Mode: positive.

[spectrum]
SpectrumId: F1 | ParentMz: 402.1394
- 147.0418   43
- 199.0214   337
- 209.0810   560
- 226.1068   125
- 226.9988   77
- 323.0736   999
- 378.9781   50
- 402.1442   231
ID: Composition C17H24NO10+; not identified further. This scan alone may not settle the call. CE 10.

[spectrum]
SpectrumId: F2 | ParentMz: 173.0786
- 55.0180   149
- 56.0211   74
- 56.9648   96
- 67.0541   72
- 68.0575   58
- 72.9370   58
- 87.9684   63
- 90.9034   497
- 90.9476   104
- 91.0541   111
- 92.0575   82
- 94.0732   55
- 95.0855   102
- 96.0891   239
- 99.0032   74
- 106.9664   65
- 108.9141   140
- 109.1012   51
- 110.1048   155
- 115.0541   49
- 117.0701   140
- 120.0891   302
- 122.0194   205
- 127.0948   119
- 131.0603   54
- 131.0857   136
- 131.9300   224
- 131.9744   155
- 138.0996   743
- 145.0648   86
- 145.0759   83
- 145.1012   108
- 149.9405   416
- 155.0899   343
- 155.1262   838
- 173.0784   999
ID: Composition C6H14NaO4+; not identified further. This ion alone may not settle the call. Some main peaks are unassigned, so the spectrum may be mixed. CE 30.

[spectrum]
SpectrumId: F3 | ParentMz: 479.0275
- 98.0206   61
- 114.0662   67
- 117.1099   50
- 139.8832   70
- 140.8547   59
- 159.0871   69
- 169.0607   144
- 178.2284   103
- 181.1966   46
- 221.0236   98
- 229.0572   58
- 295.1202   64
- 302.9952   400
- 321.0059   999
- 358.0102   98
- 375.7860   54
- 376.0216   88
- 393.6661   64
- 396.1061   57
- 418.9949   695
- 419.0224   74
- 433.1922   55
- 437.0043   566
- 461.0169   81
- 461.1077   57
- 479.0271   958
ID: Losses from the precursor: C6H8O6 to 302.9952. Fragments with one fitting formula: 169.0607 C7H9N2O3+, 114.0662 C4H8N3O+. Formula: undetermined. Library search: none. CE 10.

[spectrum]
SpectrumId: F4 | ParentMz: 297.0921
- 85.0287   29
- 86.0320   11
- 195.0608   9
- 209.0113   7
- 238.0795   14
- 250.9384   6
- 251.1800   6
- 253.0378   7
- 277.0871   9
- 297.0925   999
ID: Losses from the precursor: HF to 277.0871. Fragments with one fitting formula: 85.0287 C4H5O2+. Formula: undetermined. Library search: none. CE 20.

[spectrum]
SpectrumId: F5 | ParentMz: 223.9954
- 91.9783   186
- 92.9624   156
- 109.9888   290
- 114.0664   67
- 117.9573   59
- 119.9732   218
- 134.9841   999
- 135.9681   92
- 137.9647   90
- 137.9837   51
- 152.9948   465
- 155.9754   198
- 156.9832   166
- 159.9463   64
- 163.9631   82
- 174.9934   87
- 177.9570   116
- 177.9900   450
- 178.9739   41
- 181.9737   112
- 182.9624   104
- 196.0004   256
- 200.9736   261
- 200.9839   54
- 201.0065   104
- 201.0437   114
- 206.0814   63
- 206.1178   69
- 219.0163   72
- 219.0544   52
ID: Likely inorganic or metal-containing ion. CE 20.

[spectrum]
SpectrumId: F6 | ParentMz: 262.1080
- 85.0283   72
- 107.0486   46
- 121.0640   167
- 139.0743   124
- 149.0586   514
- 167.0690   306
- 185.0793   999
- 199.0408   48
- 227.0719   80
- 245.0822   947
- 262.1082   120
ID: Losses from the precursor: NH3 to 245.0822. Fragments with one fitting formula: 85.0283 C4H5O2+. Formula: undetermined. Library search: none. CE 20.

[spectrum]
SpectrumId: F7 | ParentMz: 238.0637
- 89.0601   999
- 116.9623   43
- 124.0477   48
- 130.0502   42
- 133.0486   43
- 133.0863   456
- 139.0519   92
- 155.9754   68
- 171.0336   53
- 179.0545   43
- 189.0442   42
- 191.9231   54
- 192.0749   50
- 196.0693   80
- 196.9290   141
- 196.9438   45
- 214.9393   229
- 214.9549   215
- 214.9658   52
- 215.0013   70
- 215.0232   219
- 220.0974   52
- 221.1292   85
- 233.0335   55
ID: Formula: undetermined. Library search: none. CE 20.

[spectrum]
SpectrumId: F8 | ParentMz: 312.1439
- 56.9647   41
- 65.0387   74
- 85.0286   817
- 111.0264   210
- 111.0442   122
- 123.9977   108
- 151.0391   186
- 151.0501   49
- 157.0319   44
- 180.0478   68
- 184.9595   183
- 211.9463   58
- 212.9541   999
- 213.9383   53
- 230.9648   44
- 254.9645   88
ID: Composition C15H22NO6+; not identified further. This scan alone may not settle the call. Some main peaks are unassigned, so the spectrum may be mixed. CE 60.

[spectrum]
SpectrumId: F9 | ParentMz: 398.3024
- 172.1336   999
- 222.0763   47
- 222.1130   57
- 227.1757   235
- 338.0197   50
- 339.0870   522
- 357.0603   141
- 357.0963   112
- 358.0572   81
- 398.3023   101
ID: Ion formula probably C21H40N3O4+. Class: Carboxylic acids and derivatives. CE 10.
Peaks:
  172.1336 C9H18NO2+
  227.1757 C12H23N2O2+ (C9H17NO2 lost)
  398.3023 precursor
Chance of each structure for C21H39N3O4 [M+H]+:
  CNC(C(=O)NC(C(=O)N(C)C(C=C(C)C(=O)O)C(C)C)C(C)(C)C)C(C)C 29%
  other 71%

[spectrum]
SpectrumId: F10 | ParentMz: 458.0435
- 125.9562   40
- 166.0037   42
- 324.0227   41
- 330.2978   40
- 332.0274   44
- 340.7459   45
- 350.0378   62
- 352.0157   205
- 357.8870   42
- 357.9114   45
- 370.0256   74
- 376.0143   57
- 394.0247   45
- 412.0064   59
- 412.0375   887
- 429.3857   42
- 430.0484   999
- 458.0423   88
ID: Losses from the precursor: CO to 430.0484, CH2O2 to 412.0375. Formula: undetermined. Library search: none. CE 10.

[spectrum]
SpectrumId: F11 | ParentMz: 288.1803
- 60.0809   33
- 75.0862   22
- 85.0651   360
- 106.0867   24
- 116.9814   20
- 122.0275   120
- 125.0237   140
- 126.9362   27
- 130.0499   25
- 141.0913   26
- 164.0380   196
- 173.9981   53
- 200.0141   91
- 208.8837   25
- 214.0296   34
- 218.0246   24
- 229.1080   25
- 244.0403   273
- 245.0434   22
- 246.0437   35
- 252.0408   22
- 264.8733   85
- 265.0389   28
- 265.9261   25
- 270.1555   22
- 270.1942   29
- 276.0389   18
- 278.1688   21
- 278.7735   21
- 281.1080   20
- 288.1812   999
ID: Fragments with one fitting formula: 141.0913 C8H13O2+, 130.0499 C5H8NO3+, 106.0867 C4H12NO2+, 85.0651 C5H9O+, 60.0809 C3H10N+. Formula: undetermined. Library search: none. CE 20.

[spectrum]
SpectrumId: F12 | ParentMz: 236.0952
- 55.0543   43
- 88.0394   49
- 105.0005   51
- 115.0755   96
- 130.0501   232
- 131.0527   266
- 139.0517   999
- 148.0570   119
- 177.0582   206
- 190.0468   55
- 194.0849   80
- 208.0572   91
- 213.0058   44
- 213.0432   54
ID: Ion formula probably C9H18NO4S+. This scan alone may not settle the call. Some main peaks are unassigned, so the spectrum may be mixed. CE 20.

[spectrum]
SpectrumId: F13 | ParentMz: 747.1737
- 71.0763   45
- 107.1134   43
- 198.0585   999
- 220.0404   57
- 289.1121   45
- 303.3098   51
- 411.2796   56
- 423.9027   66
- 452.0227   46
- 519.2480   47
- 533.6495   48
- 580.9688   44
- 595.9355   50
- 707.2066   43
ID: [2M+H]+ of C15H19NO8S; a weak lead is CSc1cc(NC(C)=O)ccc1OC1OC(C(=O)O)C(O)C(O)C1O or something close to it. This ion alone may not settle the call. CE 25.
Peaks:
  198.0585 C9H12NO2S+

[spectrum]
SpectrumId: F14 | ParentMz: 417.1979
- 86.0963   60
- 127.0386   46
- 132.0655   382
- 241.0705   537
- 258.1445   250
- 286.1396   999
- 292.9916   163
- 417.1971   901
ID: Fragments with one fitting formula: 132.0655 C5H10NO3+, 86.0963 C5H12N+. Formula: undetermined. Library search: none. CE 10.

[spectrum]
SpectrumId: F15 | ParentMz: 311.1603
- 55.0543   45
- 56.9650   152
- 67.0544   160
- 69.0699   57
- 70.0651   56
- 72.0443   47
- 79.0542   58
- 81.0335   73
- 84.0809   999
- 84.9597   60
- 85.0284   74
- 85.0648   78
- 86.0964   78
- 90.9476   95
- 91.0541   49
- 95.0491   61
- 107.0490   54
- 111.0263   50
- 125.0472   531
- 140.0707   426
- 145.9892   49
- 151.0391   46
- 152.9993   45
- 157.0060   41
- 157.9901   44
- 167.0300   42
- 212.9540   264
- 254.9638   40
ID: C15H23N2O5+; most likely C15H22N2O5 as [M+H]+. No structure assigned. CE 60.
Peaks:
  55.0543 C4H7+
  67.0544 C5H7+
  69.0699 C5H9+
  70.0651 C4H8N+
  72.0443 C3H6NO+
  79.0542 C6H7+
  81.0335 C5H5O+
  84.0809 C5H10N+
  85.0284 C4H5O2+
  85.0648 C5H9O+
  86.0964 C5H12N+
  91.0541 C7H7+
  95.0491 C6H7O+
  107.0490 C7H7O+
  125.0472 C6H7NO2+•
  140.0707 C7H10NO2+ (C8H13NO3 lost)
  151.0391 C8H7O3+ (C7H16N2O2 lost)

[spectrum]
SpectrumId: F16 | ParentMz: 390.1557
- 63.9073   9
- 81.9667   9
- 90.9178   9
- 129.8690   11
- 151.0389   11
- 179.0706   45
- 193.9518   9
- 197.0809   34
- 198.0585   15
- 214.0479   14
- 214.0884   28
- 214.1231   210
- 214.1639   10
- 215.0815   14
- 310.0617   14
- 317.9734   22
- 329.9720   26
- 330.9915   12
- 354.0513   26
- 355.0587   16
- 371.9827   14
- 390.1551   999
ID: Composition C20H24NO7+; not identified further. This scan alone may not settle the call. CE 15.
Peaks:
  151.0389 C8H7O3+
  179.0706 C10H11O3+
  197.0809 C10H13O4+ (C10H11NO3 lost)
  214.1231 C14H16NO+ (C6H8O6 lost)
  390.1551 precursor

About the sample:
Organism listed for the study: Homo sapiens
Study: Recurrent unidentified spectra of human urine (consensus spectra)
